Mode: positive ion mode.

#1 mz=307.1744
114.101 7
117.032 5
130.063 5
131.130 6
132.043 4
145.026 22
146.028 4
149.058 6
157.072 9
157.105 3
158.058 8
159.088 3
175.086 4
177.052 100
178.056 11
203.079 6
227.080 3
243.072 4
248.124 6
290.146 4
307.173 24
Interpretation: [M+H]+ of C15H22N4O3, probably Feruloyl agmatine, COc1cc(C=CC(=O)NCCCCNC(=N)N)ccc1O. Class: Cinnamic acids and derivatives. RT = 117 s.
Peak assignments: 307.173: C15H23N4O3+ (precursor) | 203.079: C11H11N2O2+ | 177.052: C10H9O3+ feruloyl acylium | 175.086: C10H11N2O+ | 158.058: C10H8NO+ | 157.072: C5H9N4O2+ | 149.058: C9H9O2+ | 132.043: C8H6NO+ | 117.032: C8H5O+ | 114.101: C5H12N3+
Chance of each structure for C15H22N4O3 [M+H]+: Feruloyl agmatine, COc1cc(C=CC(=O)NCCCCNC(=N)N)ccc1O, p=0.84 | other, p=0.16

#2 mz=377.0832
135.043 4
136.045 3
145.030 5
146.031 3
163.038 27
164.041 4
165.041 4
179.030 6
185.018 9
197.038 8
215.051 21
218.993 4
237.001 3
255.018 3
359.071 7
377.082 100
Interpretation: [M+Na]+ of C16H18O9, probably Chlorogenic Acid, O=C(C=Cc1ccc(O)c(O)c1)OC1CC(O)(C(=O)O)CC(O)C1O. Class: Organooxygen compounds. RT = 125 s.
Peak assignments: 377.082: C16H18NaO9+ (precursor) | 359.071: C16H16NaO8+ (H2O lost) | 215.051: C7H12NaO6+ | 179.030: C7H8NaO4+ | 163.038: C9H7O3+ caffeoyl acylium | 135.043: C8H7O2+
Chance of each structure for C16H18O9 [M+Na]+: Chlorogenic Acid, O=C(C=Cc1ccc(O)c(O)c1)OC1CC(O)(C(=O)O)CC(O)C1O, p=0.73 | Cryptochlorogenic acid, O=C(C=Cc1ccc(O)c(O)c1)OC1C(O)CC(O)(C(=O)O)CC1O, p=0.05 | 1-Caffeoylquinic acid, O=C(C=Cc1ccc(O)c(O)c1)OC1(C(=O)O)CC(O)C(O)C(O)C1, p=0.03 | other, p=0.19

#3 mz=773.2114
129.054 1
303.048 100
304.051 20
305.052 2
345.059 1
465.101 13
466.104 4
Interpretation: [M+H]+ of C33H40O21; a weak lead is CC1OC(OCC2OC(Oc3cc(O)c4c(=O)c(OC5OC(CO)C(O)C(O)C5O)c(-c5ccc(O)c(O)c5)oc4c3)C(O)C(O)C2O)C(O)C(O)C1O or something close to it. Class: Flavonoids. RT = 134 s.
Peak assignments: 465.101: C21H21O12+ | 303.048: C15H11O7+

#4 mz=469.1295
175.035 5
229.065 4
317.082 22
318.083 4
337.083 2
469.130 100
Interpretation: Likely Gaultherin, COC(=O)c1ccccc1OC1OC(COC2OCC(O)C(O)C2O)C(O)C(O)C1O or a close isomer (C19H26O12, [M+Na]+). Class: Organooxygen compounds. RT = 145 s.
Peak assignments: 469.130: C19H26NaO12+ (precursor) | 317.082: C11H18NaO9+ | 229.065: C8H14NaO6+ | 175.035: C8H8NaO3+
Chance of each structure for C19H26O12 [M+Na]+: Gaultherin, COC(=O)c1ccccc1OC1OC(COC2OCC(O)C(O)C2O)C(O)C(O)C1O, p=0.40 | other, p=0.60

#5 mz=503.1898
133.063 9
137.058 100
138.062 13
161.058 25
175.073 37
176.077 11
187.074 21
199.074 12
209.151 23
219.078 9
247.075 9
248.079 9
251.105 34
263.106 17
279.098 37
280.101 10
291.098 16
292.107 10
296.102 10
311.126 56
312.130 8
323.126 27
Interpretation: [M+H-H2O]+ of C26H32O11; a weak lead is Dehydrodiconiferyl alcohol 4-O-beta-D-glucopyranoside, COc1cc(C2Oc3c(OC)cc(C=CCO)cc3C2CO)ccc1OC1OC(CO)C(O)C(O)C1O or something close to it. Class: 2-arylbenzofuran flavonoids. RT = 169 s.
Peak assignments: 323.126: C20H19O4+ | 311.126: C19H19O4+ | 292.107: C19H16O3+• | 291.098: C19H15O3+ | 279.098: C18H15O3+ | 263.106: C18H15O2+ | 251.105: C17H15O2+ | 247.075: C17H11O2+ | 219.078: C16H11O+ | 209.151: C13H21O2+ | 199.074: C13H11O2+ | 187.074: C12H11O2+ | 175.073: C11H11O2+ | 161.058: C10H9O2+ | 133.063: C9H9O+
Chance of each structure for C26H32O11 [M+H-H2O]+: Dehydrodiconiferyl alcohol 4-O-beta-D-glucopyranoside, COc1cc(C2Oc3c(OC)cc(C=CCO)cc3C2CO)ccc1OC1OC(CO)C(O)C(O)C1O, p=0.63 | COc1cc(C2Oc3c(OC)cc(C=CCOC4OC(CO)C(O)C(O)C4O)cc3C2CO)ccc1O, p=0.04 | other, p=0.33

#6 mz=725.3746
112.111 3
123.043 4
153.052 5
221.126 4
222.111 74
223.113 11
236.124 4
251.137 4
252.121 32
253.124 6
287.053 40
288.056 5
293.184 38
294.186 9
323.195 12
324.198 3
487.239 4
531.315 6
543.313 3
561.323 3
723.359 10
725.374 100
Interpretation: Best ion formula, uncertain: C38H53N4O10+. RT = 171 s.
Peak assignments: 725.374: C38H53N4O10+ (precursor) | 561.323: C29H45N4O7+ | 323.195: C17H27N2O4+ | 293.184: C16H25N2O3+ | 252.121: C13H18NO4+ | 251.137: C13H19N2O3+ | 222.111: C12H16NO3+ | 221.126: C12H17N2O2+ | 123.043: C7H7O2+ | 112.111: C7H14N+

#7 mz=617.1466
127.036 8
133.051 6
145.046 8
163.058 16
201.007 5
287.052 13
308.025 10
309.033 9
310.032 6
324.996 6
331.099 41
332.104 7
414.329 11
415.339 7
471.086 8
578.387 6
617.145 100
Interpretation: Likely kaempferol-3-O-rutinoside, CC1OC(OCC2OC(Oc3c(-c4ccc(O)cc4)oc4cc(O)cc(O)c4c3=O)C(O)C(O)C2O)C(O)C(O)C1O or a close isomer (C27H30O15, [M+Na]+). Class: Flavonoids. This scan alone may not settle the call. RT = 180 s.
Peak assignments: 617.145: C27H30NaO15+ (precursor) | 471.086: C21H20NaO11+ | 309.033: C15H10NaO6+ | 163.058: C6H11O5+ | 145.046: C4H10NaO4+ | 127.036: C4H8NaO3+
Chance of each structure for C27H30O15 [M+Na]+: kaempferol-3-O-rutinoside, CC1OC(OCC2OC(Oc3c(-c4ccc(O)cc4)oc4cc(O)cc(O)c4c3=O)C(O)C(O)C2O)C(O)C(O)C1O, p=0.43 | Kaempferol-7-O-neohesperidoside, CC1OC(OC2C(Oc3c(-c4ccc(O)cc4)oc4cc(O)cc(O)c4c3=O)OC(CO)C(O)C2O)C(O)C(O)C1O, p=0.05 | Kaempferol-3-O-glucosyl(1-2)rhamnoside, CC1OC(Oc2c(-c3ccc(O)cc3)oc3cc(O)cc(O)c3c2=O)C(OC2OC(CO)C(O)C(O)C2O)C(O)C1O, p=0.04 | Multiflorin B, CC1OC(Oc2c(-c3ccc(O)cc3)oc3cc(O)cc(O)c3c2=O)C(O)C(O)C1OC1OC(CO)C(O)C(O)C1O, p=0.03 | other, p=0.45

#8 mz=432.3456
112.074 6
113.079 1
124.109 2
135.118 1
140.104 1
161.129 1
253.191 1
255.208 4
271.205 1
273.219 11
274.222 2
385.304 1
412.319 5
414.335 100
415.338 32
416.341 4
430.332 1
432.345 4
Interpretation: [M+H]+ of C27H45NO3; a weak lead is CC1CNC2C(C)C3C(CC4C5CCC6CC(O)CCC6(C)C5CCC43C)OC2(O)C1 or something close to it. Class: Steroids and steroid derivatives. RT = 180 s.
Peak assignments: 432.345: C27H46NO3+ (precursor) | 414.335: C27H44NO2+ (H2O lost) | 273.219: C19H29O+ | 255.208: C19H27+ | 112.074: C6H10NO+
Chance of each structure for C27H45NO3 [M+H]+: CC1CNC2C(C)C3C(CC4C5CCC6CC(O)CCC6(C)C5CCC43C)OC2(O)C1, p=0.35 | CC1CNC2(CC1O)OC1CC3C4CCC5CC(O)CCC5(C)C4CCC3(C)C1C2C, p=0.06 | Peimine, CC1CCC2N(C1)CC1C3CC4C(CC(O)C5CC(O)CCC54C)C3CCC1C2(C)O, p=0.03 | other, p=0.56

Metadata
Organism or sample type: Solanum lycopersicum
Acquired on: maXis
This injection: method: maXis QTOF, C18, positive mode; material: stem
Title: 3D Nightshade MaXis
